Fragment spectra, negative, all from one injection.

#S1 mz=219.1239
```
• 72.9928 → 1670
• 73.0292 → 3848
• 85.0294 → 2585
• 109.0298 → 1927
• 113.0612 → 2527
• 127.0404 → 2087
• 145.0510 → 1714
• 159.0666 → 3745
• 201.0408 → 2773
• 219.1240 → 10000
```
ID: Best ion formula, uncertain: C10H19O5-.
Assigned peaks: 219.1240 = C10H19O5- precursor; 159.0666 = C7H11O4- (loss of C3H8O); 145.0510 = C6H9O4- (loss of C4H10O); 113.0612 = C6H9O2- (loss of C4H10O3); 109.0298 = C6H5O2- (loss of C4H14O3); 85.0294 = C4H5O2- (loss of C6H14O3); 73.0292 = C3H5O2- (loss of C7H14O3); 72.9928 = C2HO3- (loss of C8H18O2)

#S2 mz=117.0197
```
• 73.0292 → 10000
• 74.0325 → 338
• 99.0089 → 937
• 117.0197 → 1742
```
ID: [M-H]- of C4H6O4, probably Succinic acid, O=C(O)CCC(=O)O.
Assigned peaks: 117.0197 = C4H5O4- precursor; 99.0089 = C4H3O3- (loss of H2O); 73.0292 = C3H5O2- (loss of CO2)
Ranked candidates for C4H6O4 [M-H]-: Succinic acid, O=C(O)CCC(=O)O (0.73); not listed (0.27)

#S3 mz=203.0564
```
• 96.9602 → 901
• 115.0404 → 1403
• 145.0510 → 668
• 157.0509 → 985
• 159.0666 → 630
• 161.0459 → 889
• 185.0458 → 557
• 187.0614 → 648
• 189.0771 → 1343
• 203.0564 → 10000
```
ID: Best ion formula, uncertain: C8H11O6-.
Assigned peaks: 203.0564 = C8H11O6- precursor; 185.0458 = C8H9O5- (loss of H2O); 161.0459 = C6H9O5- (loss of C2H2O); 159.0666 = C7H11O4- (loss of CO2); 157.0509 = C7H9O4- (loss of CH2O2); 145.0510 = C6H9O4- (loss of C2H2O2); 115.0404 = C5H7O3- (loss of C3H4O3)

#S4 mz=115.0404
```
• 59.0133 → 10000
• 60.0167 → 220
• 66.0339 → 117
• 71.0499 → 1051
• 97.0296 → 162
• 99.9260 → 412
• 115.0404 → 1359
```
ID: Ion C5H7O3-, likely [M-H]- of C5H8O3; structure open.
Assigned peaks: 115.0404 = C5H7O3- precursor; 71.0499 = C4H7O- (loss of CO2); 59.0133 = C2H3O2- (loss of C3H4O)
Ranked candidates for C5H8O3 [M-H]-: 5-oxopentanoate, O=CCCCC(=O)O (0.13); not listed (0.87)

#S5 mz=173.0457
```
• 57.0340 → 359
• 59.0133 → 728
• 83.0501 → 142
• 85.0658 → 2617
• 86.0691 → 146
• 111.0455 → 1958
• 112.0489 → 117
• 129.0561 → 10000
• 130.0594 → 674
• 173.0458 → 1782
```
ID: Ion C7H9O5-, likely [M-H]- of C7H10O5; structure open.
Assigned peaks: 173.0458 = C7H9O5- precursor; 129.0561 = C6H9O3- (loss of CO2); 111.0455 = C6H7O2- (loss of CH2O3); 85.0658 = C5H9O- (loss of C2O4); 59.0133 = C2H3O2- (loss of C5H6O3)
Ranked candidates for C7H10O5 [M-H]-: 2-Oxoheptanedioic acid, O=C(O)CCCCC(=O)C(=O)O (0.23); 2-(2-oxopropyl)butanedioic acid, CC(=O)CC(CC(=O)O)C(=O)O (0.07); not listed (0.70)

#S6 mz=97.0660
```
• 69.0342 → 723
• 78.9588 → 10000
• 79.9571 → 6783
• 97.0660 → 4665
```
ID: Best ion formula, uncertain: C6H9O-.

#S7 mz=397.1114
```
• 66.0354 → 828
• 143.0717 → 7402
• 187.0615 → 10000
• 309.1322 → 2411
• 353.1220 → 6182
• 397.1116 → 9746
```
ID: Best ion formula, uncertain: C16H22NaO10-. Another ion of the same compound would help confirm this.
Assigned peaks: 397.1116 = C16H22NaO10- precursor; 353.1220 = C15H22NaO8- (loss of CO2); 309.1322 = C14H22NaO6- (loss of C2O4); 187.0615 = C8H11O5-; 143.0717 = C7H11O3-

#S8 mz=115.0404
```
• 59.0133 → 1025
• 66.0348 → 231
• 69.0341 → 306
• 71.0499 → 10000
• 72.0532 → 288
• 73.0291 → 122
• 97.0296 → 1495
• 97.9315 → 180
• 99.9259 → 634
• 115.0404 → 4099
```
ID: Ion C5H7O3-, likely [M-H]- of C5H8O3; structure open.
Assigned peaks: 115.0404 = C5H7O3- precursor; 97.0296 = C5H5O2- (loss of H2O); 71.0499 = C4H7O- (loss of CO2); 59.0133 = C2H3O2- (loss of C3H4O)
Ranked candidates for C5H8O3 [M-H]-: 5-oxopentanoate, O=CCCCC(=O)O (0.18); Levulinic acid, CC(=O)CCC(=O)O (0.07); 4-hydroxypent-2-enoic acid, CC(O)C=CC(=O)O (0.06); 2-Methylacetoacetic acid, CC(=O)C(C)C(=O)O (0.04); 5-hydroxypent-4-enoic acid, O=C(O)CCC=CO (in silico) (0.03); not listed (0.62)

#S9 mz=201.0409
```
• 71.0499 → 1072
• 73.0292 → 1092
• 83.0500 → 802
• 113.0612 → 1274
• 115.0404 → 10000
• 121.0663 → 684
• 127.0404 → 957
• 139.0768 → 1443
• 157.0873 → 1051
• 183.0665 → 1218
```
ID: Best ion formula, uncertain: C8H9O6-.
Assigned peaks: 127.0404 = C6H7O3- (loss of C2H2O3); 115.0404 = C5H7O3- (loss of C3H2O3); 113.0612 = C6H9O2- (loss of C2O4); 83.0500 = C5H7O- (loss of C3H2O5); 73.0292 = C3H5O2- (loss of C5H4O4); 71.0499 = C4H7O- (loss of C4H2O5)
Ranked candidates for C8H10O6 [M-H]-: 3,5-dioxooctanedioic acid, O=C(O)CCC(=O)CC(=O)CC(=O)O (0.11); 3-(2-methyl-4,6-dioxo-1,3-dioxan-2-yl)propanoic acid, CC1(CCC(=O)O)OC(=O)CC(=O)O1 (0.05); COC(=O)C12OC1(C)C(C)(O)OC2=O (0.04); not listed (0.80)

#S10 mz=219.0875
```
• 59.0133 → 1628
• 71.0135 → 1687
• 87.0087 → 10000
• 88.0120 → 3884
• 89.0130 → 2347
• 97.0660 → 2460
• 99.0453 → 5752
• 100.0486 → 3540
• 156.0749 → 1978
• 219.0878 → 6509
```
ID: Best ion formula, uncertain: C9H15O6-.
Assigned peaks: 219.0878 = C9H15O6- precursor; 99.0453 = C5H7O2- (loss of C4H8O4); 97.0660 = C6H9O- (loss of C3H6O5); 87.0087 = C3H3O3- (loss of C6H12O3); 71.0135 = C3H3O2- (loss of C6H12O4); 59.0133 = C2H3O2- (loss of C7H12O4)

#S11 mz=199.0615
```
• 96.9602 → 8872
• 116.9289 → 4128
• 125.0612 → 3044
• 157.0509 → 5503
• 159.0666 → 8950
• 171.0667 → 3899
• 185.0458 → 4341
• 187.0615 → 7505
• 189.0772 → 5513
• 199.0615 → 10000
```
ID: Best ion formula, uncertain: C9H11O5-.
Assigned peaks: 199.0615 = C9H11O5- precursor; 185.0458 = C8H9O5- (loss of CH2); 171.0667 = C8H11O4- (loss of CO); 157.0509 = C7H9O4- (loss of C2H2O)

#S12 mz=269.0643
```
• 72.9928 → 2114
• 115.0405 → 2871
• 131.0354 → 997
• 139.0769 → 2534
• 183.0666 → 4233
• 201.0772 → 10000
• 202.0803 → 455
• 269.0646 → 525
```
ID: Ion C10H14NaO7-, likely [M-H+HCOONa]- of C9H14O5; structure open. Another ion of the same compound would help confirm this.
Assigned peaks: 269.0646 = C10H14NaO7- precursor; 201.0772 = C9H13O5- (loss of CHNaO2); 183.0666 = C9H11O4- (loss of CH3NaO3); 139.0769 = C8H11O2- (loss of C2H3NaO5); 131.0354 = C5H7O4- (loss of C5H7NaO3); 115.0405 = C5H7O3- (loss of C5H7NaO4); 72.9928 = C2HO3- (loss of C8H13NaO4)

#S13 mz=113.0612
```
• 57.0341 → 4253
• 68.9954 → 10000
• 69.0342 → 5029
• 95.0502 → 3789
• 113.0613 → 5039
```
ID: Ion C6H9O2-, likely [M-H]- of C6H10O2; structure open.
Assigned peaks: 113.0613 = C6H9O2- precursor; 95.0502 = C6H7O- (loss of H2O); 69.0342 = C4H5O- (loss of C2H4O); 57.0341 = C3H5O- (loss of C3H4O)
Ranked candidates for C6H10O2 [M-H]-: Hexane-2,5-dione, CC(=O)CCC(C)=O (0.47); 1-hydroxy-2-methylpent-1-en-3-one, CCC(=O)C(C)=CO (0.03); not listed (0.50)

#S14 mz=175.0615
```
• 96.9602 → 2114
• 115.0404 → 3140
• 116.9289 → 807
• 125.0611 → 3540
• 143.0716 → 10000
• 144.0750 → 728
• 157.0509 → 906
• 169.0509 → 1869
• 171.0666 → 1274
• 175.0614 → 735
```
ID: Composition C7H11O5-; not identified further.

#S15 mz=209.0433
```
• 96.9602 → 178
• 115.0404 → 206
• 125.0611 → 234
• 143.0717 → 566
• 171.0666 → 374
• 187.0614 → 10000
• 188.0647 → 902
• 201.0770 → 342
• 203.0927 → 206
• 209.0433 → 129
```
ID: Best ion formula, uncertain: C8H10NaO5-. Another ion of the same compound would help confirm this. Some main peaks are unassigned, so the spectrum may be mixed.

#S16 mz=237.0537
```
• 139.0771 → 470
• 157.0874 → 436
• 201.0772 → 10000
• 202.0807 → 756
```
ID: Ion C9H14ClO5-, likely [M+Cl]- of C9H14O5; structure open. Another ion of the same compound would help confirm this.
Assigned peaks: 201.0772 = C9H13O5- (loss of HCl); 157.0874 = C8H13O3- (loss of CHClO2); 139.0771 = C8H11O2- (loss of CH3ClO3)

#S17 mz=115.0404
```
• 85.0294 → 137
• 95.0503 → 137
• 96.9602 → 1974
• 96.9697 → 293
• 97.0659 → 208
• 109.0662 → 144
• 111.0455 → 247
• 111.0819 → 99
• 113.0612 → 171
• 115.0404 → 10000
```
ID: Best ion formula, uncertain: C5H7O3-.

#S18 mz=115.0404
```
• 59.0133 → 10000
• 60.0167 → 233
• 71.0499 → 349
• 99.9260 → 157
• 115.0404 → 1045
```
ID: Ion C5H7O3-, likely [M-H]- of C5H8O3; structure open.
Assigned peaks: 115.0404 = C5H7O3- precursor; 59.0133 = C2H3O2- (loss of C3H4O)

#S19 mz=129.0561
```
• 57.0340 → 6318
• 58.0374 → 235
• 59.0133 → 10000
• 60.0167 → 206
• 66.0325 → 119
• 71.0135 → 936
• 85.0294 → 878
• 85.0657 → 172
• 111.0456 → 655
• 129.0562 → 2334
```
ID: Ion C6H9O3-, likely [M-H]- of C6H10O3; structure open.
Assigned peaks: 129.0562 = C6H9O3- precursor; 111.0456 = C6H7O2- (loss of H2O); 85.0294 = C4H5O2- (loss of C2H4O); 71.0135 = C3H3O2- (loss of C3H6O); 59.0133 = C2H3O2- (loss of C4H6O); 57.0340 = C3H5O- (loss of C3H4O2)

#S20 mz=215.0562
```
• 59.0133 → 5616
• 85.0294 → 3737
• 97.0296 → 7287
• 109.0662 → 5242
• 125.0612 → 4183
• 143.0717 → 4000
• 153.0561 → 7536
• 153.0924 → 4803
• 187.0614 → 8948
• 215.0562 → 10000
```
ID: Ion C9H11O6-, likely [M-H]- of C9H12O6; structure open.
Assigned peaks: 215.0562 = C9H11O6- precursor; 187.0614 = C8H11O5- (loss of CO); 153.0561 = C8H9O3- (loss of CH2O3); 143.0717 = C7H11O3- (loss of C2O3); 109.0662 = C7H9O- (loss of C2H2O5); 97.0296 = C5H5O2- (loss of C4H6O4); 85.0294 = C4H5O2- (loss of C5H6O4); 59.0133 = C2H3O2- (loss of C7H8O4)

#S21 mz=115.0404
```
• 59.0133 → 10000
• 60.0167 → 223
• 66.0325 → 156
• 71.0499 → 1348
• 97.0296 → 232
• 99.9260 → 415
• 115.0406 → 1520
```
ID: Ion C5H7O3-, likely [M-H]- of C5H8O3; structure open.
Assigned peaks: 115.0406 = C5H7O3- precursor; 71.0499 = C4H7O- (loss of CO2); 59.0133 = C2H3O2- (loss of C3H4O)
Ranked candidates for C5H8O3 [M-H]-: 5-oxopentanoate, O=CCCCC(=O)O (0.13); not listed (0.87)

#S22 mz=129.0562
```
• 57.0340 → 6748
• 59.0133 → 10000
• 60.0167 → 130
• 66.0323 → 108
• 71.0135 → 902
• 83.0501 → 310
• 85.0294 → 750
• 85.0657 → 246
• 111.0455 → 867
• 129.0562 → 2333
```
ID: Ion C6H9O3-, likely [M-H]- of C6H10O3; structure open.
Assigned peaks: 129.0562 = C6H9O3- precursor; 111.0455 = C6H7O2- (loss of H2O); 85.0294 = C4H5O2- (loss of C2H4O); 71.0135 = C3H3O2- (loss of C3H6O); 59.0133 = C2H3O2- (loss of C4H6O); 57.0340 = C3H5O- (loss of C3H4O2)
Ranked candidates for C6H10O3 [M-H]-: 4-Acetylbutyric acid, CC(=O)CCCC(=O)O (0.14); Mevalolactone, CC1(O)CCOC(=O)C1 (0.09); 4-hydroxy-5,5-dimethyloxolan-2-one, CC1(C)OC(=O)CC1O (0.04); not listed (0.73)

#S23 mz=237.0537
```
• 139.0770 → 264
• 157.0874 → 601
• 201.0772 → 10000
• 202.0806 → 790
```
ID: Ion C9H14ClO5-, likely [M+Cl]- of C9H14O5; structure open. Another ion of the same compound would help confirm this.
Assigned peaks: 201.0772 = C9H13O5- (loss of HCl); 157.0874 = C8H13O3- (loss of CHClO2)

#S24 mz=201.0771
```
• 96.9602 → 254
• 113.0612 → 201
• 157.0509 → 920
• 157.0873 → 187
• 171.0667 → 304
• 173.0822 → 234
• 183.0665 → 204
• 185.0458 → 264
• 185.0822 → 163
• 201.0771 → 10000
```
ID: Best ion formula, uncertain: C9H13O5-.
Assigned peaks: 201.0771 = C9H13O5- precursor; 185.0458 = C8H9O5- (loss of CH4); 183.0665 = C9H11O4- (loss of H2O); 173.0822 = C8H13O4- (loss of CO); 171.0667 = C8H11O4- (loss of CH2O); 157.0873 = C8H13O3- (loss of CO2); 157.0509 = C7H9O4- (loss of C2H4O); 113.0612 = C6H9O2- (loss of C3H4O3)

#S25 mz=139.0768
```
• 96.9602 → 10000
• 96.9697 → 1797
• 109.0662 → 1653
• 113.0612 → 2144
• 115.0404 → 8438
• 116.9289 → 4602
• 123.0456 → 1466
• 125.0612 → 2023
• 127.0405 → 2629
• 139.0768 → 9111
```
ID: Ion C8H11O2-, likely [M-H]- of C8H12O2; structure open. Some main peaks are unassigned, so the spectrum may be mixed.

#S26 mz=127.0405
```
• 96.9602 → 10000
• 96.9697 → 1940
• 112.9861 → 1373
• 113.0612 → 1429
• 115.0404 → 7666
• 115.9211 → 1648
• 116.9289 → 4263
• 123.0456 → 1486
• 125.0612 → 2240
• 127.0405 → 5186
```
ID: Best ion formula, uncertain: C6H7O3-. Some main peaks are unassigned, so the spectrum may be mixed.

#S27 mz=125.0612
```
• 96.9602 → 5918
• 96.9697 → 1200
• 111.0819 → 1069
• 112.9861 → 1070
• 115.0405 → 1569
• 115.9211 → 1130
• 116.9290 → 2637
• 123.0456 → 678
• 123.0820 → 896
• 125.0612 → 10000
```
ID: Best ion formula, uncertain: C7H9O2-. Some main peaks are unassigned, so the spectrum may be mixed.

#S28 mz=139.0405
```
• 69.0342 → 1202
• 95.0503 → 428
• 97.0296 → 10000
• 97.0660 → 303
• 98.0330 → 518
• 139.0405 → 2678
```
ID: Ion C7H7O3-, likely [M-H]- of C7H8O3; structure open.
Assigned peaks: 139.0405 = C7H7O3- precursor; 97.0296 = C5H5O2- (loss of C2H2O); 95.0503 = C6H7O- (loss of CO2); 69.0342 = C4H5O- (loss of C3H2O2)
Ranked candidates for C7H8O3 [M-H]-: 1-(5-hydroxy-3-methylfuran-2-yl)ethanone, CC(=O)c1oc(O)cc1C (0.22); 2-acetyl-3-hydroxycyclopent-2-en-1-one, CC(=O)C1=C(O)CCC1=O (0.14); 1-(2-hydroxy-5-methylfuran-3-yl)ethanone, CC(=O)c1cc(C)oc1O (0.03); 1-(4-hydroxy-2-methylfuran-3-yl)ethanone, CC(=O)c1c(O)coc1C (0.03); not listed (0.58)

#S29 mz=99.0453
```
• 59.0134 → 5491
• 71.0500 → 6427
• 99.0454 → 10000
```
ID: Best ion formula, uncertain: C5H7O2-. May be an in-source fragment.
Assigned peaks: 99.0454 = C5H7O2- precursor; 71.0500 = C4H7O- (loss of CO); 59.0134 = C2H3O2- (loss of C3H4)

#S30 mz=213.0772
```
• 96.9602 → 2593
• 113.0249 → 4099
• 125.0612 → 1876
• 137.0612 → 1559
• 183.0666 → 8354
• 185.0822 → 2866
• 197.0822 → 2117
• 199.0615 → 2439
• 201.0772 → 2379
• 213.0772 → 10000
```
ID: Best ion formula, uncertain: C10H13O5-.
Assigned peaks: 213.0772 = C10H13O5- precursor; 199.0615 = C9H11O5- (loss of CH2); 185.0822 = C9H13O4- (loss of CO); 183.0666 = C9H11O4- (loss of CH2O); 137.0612 = C8H9O2- (loss of C2H4O3); 113.0249 = C5H5O3- (loss of C5H8O2)
